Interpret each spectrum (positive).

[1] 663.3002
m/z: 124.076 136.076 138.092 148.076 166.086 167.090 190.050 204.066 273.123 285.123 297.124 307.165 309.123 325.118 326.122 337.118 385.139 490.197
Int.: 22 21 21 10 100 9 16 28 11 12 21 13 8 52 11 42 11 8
assignment: [C7H10NO+] [C8H10NO+] [C8H12NO+] [C9H10NO+] [C9H12NO2+] - [C10H8NO3+] [C11H10NO3+] [C15H17N2O3+] [C16H17N2O3+] [C17H17N2O3+] [C16H23N2O4+] [C18H17N2O3+] [C18H17N2O4+] - [C19H17N2O4+] [C20H21N2O6+] [C27H28N3O6+]
Annotation: Ion C35H43N4O9+, likely [M+H]+ of C35H42N4O9; structure open. (p = 0.74). Elutes at 203 s.
Ranked candidates for C35H42N4O9 [M+H]+: COC(=O)C1C(=O)c2c([nH]c(Cc3[nH]c(C=O)c(C)c3CCO)c2C)C1c1[nH]c(CC2NC(=O)C(CCO)=C2C)c(C)c1CCC(=O)O (in silico): 13% | CC(=O)CCc1c(C2c3[nH]c(Cc4[nH]c(C=O)c(C)c4CCO)c(C)c3C(=O)C2C(=O)O)[nH]c(CC2NC(=O)C(C(O)CO)=C2C)c1C: 3% | not listed: 84%

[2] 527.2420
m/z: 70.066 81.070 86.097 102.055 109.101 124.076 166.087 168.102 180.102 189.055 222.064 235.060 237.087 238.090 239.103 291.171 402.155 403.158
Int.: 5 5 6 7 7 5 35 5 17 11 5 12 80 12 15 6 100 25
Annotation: Small ions: 168.102 C9H14NO2+, 109.101 C8H13+, 102.055 C4H8NO2+, 86.097 C5H12N+, 81.070 C6H9+, 70.066 C4H8N+. Elutes at 205 s.

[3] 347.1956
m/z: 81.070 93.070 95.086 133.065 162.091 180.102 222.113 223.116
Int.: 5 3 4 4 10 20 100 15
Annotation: Candidate ion formulas, none certain: C19H27N2O4+ (89% of fragment height). Elutes at 205 s.

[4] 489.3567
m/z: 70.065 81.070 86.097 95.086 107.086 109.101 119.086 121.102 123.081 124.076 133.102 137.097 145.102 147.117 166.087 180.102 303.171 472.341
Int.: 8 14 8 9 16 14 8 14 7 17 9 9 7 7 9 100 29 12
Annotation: Small ions: 147.117 C11H15+, 145.102 C11H13+, 137.097 C9H13O+, 133.102 C10H13+, 124.076 C7H10NO+, 123.081 C8H11O+, 121.102 C9H13+, 119.086 C9H11+, 109.101 C8H13+, 107.086 C8H11+, 95.086 C7H11+, 86.097 C5H12N+, 81.070 C6H9+, 70.065 C4H8N+. Elutes at 206 s.

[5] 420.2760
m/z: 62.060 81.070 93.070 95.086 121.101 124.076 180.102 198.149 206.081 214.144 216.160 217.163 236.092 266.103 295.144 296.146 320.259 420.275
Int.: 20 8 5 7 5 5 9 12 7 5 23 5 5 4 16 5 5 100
assignment: [C2H8NO+] [C6H9+] [C7H9+] [C7H11+] [C9H13+] [C7H10NO+] [C10H14NO2+] [C11H20NO2+] [C11H12NO3+] [C11H20NO3+] [C11H22NO3+] - [C12H14NO4+] [C13H16NO5+] - - [C20H34NO2+] [C24H38NO5+ (precursor)]
Annotation: Tentative composition C24H38NO5+. This scan alone may not settle the call. (p = 0.77). Elutes at 208 s.

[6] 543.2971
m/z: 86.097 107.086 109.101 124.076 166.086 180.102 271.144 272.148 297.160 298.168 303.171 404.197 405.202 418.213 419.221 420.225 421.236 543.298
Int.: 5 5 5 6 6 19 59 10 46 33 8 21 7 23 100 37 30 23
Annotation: Candidate ion formulas, none certain: C32H39N4O4+ (89% of fragment height). Small ions: 124.076 C7H10NO+, 109.101 C8H13+, 107.086 C8H11+, 86.097 C5H12N+. Elutes at 211 s.

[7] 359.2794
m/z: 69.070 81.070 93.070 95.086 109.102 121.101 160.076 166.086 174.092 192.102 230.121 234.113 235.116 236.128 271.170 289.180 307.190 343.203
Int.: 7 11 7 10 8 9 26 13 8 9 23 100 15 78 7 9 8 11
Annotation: Small ions: 121.101 C9H13+, 109.102 C8H13+, 95.086 C7H11+, 93.070 C7H9+, 81.070 C6H9+, 69.070 C5H9+. Elutes at 213 s.

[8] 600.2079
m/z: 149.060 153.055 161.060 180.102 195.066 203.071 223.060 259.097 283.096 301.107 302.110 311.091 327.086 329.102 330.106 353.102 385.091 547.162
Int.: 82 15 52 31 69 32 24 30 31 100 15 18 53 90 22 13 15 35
assignment: [C9H9O2+] [C8H9O3+] [C10H9O2+] [C10H14NO2+] [C10H11O4+] [C12H11O3+] [C11H11O5+] [C15H15O4+] [C17H15O4+] [C17H17O5+] - - [C18H15O6+] [C18H17O6+] - [C20H17O6+] [C20H17O8+] [C30H27O10+]
Annotation: Tentative composition C30H34NO12+. (p = 0.88). Elutes at 213 s.

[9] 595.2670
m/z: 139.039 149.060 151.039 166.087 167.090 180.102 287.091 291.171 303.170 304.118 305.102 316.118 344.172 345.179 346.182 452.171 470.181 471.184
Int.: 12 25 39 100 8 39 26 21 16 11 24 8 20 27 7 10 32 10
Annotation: Small ions: 139.039 C7H7O3+. Elutes at 215 s.

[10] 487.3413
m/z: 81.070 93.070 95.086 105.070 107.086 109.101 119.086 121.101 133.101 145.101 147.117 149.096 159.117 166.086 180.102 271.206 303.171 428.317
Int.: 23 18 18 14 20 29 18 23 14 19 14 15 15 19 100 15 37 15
assignment: [C6H9+] [C7H9+] [C7H11+] [C8H9+] [C8H11+] [C8H13+] [C9H11+] [C9H13+] [C10H13+] [C11H13+] [C11H15+] [C10H13O+] [C12H15+] - - [C19H27O+] - -
Annotation: Composition C30H47O5+; not identified further. (p = 0.93). Elutes at 217 s.
Ranked candidates for C30H46O5 [M+H]+: CC1CC2OC3(OC(C)(C)C2O)C1C1(C)CCC24CC25CCC(=O)C(C)(C)C5CCC4C1(C)C3O: 24% | 11-Anhydro-16-oxoalisol A, CC(CC(O)C(O)C(C)(C)O)C1=C2C=CC3C4(C)CCC(=O)C(C)(C)C4CCC3(C)C2(C)CC1=O: 16% | C=C(C)C1OC23OC1CC(C)C2C1(C)C(O)CC24CC25CCC(O)C(C)(C)C5CCC4C1(C)C3O: 8% | Cimigenol-3-one, CC1CC2OC3(OC2C(C)(C)O)C1C1(C)CCC24CC25CCC(=O)C(C)(C)C5CCC4C1(C)C3O: 6% | not listed: 46%

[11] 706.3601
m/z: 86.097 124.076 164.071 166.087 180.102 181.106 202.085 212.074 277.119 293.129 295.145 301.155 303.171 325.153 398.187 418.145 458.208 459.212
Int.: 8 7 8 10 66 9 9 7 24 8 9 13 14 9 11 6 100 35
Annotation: Small ions: 124.076 C7H10NO+, 86.097 C5H12N+. Elutes at 220 s.

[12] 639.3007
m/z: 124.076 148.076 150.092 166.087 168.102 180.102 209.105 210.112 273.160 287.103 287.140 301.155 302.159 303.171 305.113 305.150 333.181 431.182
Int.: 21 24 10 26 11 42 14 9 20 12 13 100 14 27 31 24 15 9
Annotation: Small ions: 150.092 C9H12NO+, 124.076 C7H10NO+. Elutes at 221 s.

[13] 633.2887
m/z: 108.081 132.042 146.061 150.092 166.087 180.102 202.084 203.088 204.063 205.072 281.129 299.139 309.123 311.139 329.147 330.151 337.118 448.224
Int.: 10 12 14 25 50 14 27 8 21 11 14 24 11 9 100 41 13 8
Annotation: Small ions: 150.092 C9H12NO+, 108.081 C7H10N+. Elutes at 223 s.

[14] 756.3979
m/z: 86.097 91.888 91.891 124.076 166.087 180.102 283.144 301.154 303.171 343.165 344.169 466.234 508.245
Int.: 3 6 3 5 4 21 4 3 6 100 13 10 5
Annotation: Not annotated. Elutes at 228 s.

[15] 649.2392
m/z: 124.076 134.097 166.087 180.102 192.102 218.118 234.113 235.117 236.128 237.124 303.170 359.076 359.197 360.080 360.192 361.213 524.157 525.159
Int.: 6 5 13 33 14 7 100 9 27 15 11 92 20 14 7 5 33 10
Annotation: Candidate ion formulas, none certain: C26H41N4O13S+ (98% of fragment height). Small ions: 124.076 C7H10NO+. Elutes at 240 s.

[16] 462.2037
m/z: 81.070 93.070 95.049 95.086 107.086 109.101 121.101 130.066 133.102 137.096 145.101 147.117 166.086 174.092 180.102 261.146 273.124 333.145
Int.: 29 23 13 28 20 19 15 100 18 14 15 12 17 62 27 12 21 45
assignment: [C6H9+] [C7H9+] [C6H7O+] [C7H11+] [C8H11+] [C8H13+] [C9H13+] [C9H8N+] [C10H13+] [C9H13O+] [C11H13+] [C11H15+] [C9H12NO2+] [C11H12NO+] [C10H14NO2+] - [C15H17N2O3+] [C17H21N2O5+]
Annotation: Composition C26H28N3O5+; not identified further. This scan alone may not settle the call. (p = 0.96). Elutes at 241 s.

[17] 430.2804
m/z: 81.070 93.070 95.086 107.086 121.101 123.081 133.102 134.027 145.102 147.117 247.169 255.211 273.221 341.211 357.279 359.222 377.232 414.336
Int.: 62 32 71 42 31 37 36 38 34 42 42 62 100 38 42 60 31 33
assignment: [C6H9+] [C7H9+] [C7H11+] [C8H11+] [C9H13+] [C8H11O+] [C10H13+] - [C11H13+] [C11H15+] - [C19H27+] [C19H29O+] [C22H29O3+] - [C22H31O4+] [C22H33O5+] -
Annotation: Ion C22H40NO7+, likely [M+NH4]+ of C22H36O7; structure open. (p = 0.89). Elutes at 245 s.

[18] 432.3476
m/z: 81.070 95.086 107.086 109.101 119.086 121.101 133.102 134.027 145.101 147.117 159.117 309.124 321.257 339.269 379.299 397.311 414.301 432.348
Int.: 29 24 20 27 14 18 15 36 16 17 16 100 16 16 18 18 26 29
assignment: [C6H9+] [C7H11+] [C8H11+] [C8H13+] [C9H11+] [C9H13+] [C10H13+] - [C11H13+] [C11H15+] [C12H15+] - [C24H33+] [C24H35O+] - [C27H41O2+] - [C27H46NO3+ (precursor)]
Annotation: Tentative composition C27H46NO3+. (p = 0.80). Elutes at 246 s.

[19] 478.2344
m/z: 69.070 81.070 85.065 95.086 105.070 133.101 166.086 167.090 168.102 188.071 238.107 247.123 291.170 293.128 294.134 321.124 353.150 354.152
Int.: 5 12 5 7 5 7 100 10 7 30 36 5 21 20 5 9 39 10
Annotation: Candidate ion formulas, none certain: C27H32N3O5+ (93% of fragment height). Small ions: 133.101 C10H13+, 95.086 C7H11+, 85.065 C5H9O+, 81.070 C6H9+. Elutes at 248 s.

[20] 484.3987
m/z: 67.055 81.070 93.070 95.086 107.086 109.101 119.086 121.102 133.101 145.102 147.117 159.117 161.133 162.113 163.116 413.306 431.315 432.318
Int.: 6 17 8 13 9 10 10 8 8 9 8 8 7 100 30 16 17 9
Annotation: Small ions: 162.113 C7H16NO3+, 161.133 C12H17+, 159.117 C12H15+, 147.117 C11H15+, 145.102 C11H13+, 133.101 C10H13+, 121.102 C9H13+, 119.086 C9H11+, 109.101 C8H13+, 107.086 C8H11+, 95.086 C7H11+, 93.070 C7H9+, 81.070 C6H9+, 67.055 C5H7+. Elutes at 250 s.

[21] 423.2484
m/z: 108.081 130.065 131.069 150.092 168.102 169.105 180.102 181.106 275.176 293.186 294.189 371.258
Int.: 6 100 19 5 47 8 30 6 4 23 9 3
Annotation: Ion C25H32N3O3+, likely [M+H]+ of C25H31N3O3; structure open. The selected precursor is its M+1 isotope peak. (p = 0.73). Elutes at 254 s.

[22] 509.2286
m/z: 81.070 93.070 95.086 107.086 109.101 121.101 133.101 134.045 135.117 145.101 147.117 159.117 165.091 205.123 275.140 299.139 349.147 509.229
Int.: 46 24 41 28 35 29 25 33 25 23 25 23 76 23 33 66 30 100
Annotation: Candidate ion formulas, none certain: C28H33N2O7+ (100% of fragment height). Assuming C28H33N2O7+: assigned ions: 299.139 C17H19N2O3+, 275.140 C15H19N2O3+, 205.123 C13H17O2+, 165.091 C10H13O2+, 159.117 C12H15+, 147.117 C11H15+, 145.101 C11H13+, 135.117 C10H15+, 134.045 C4H8NO4+, 133.101 C10H13+, 121.101 C9H13+, 109.101 C8H13+, 107.086 C8H11+, 95.086 C7H11+, 93.070 C7H9+, 81.070 C6H9+. Elutes at 258 s.

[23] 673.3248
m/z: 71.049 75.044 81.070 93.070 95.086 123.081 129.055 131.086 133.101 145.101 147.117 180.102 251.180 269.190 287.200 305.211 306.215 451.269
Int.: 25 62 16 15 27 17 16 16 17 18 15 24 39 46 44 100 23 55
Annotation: Small ions: 147.117 C11H15+, 145.101 C11H13+, 133.101 C10H13+, 131.086 C10H11+, 129.055 C6H9O3+, 123.081 C8H11O+, 95.086 C7H11+, 93.070 C7H9+, 81.070 C6H9+, 75.044 C3H7O2+, 71.049 C4H7O+. Elutes at 258 s.

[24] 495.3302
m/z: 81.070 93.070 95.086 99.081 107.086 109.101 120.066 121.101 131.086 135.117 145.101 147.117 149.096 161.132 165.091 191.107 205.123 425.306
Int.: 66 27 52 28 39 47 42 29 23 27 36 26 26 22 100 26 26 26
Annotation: Small ions: 161.132 C12H17+, 149.096 C10H13O+, 147.117 C11H15+, 145.101 C11H13+, 135.117 C10H15+, 131.086 C10H11+, 121.101 C9H13+, 120.066 C4H10NO3+, 109.101 C8H13+, 107.086 C8H11+, 99.081 C6H11O+, 95.086 C7H11+, 93.070 C7H9+, 81.070 C6H9+. Elutes at 261 s.

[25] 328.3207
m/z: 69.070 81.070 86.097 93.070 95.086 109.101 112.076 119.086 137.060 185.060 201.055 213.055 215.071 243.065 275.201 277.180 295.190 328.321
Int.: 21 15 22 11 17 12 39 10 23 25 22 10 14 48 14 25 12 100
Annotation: Composition C20H42NO2+; not identified further. This scan alone may not settle the call. Elutes at 261 s.

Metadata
Source: Homo sapiens
Mass spectrometer: Q Exactive
Preparation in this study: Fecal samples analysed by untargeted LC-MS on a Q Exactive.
Material: feces
Clinical group: inflammatory bowel disease
Study: IBD Stool Samples Metabolomics
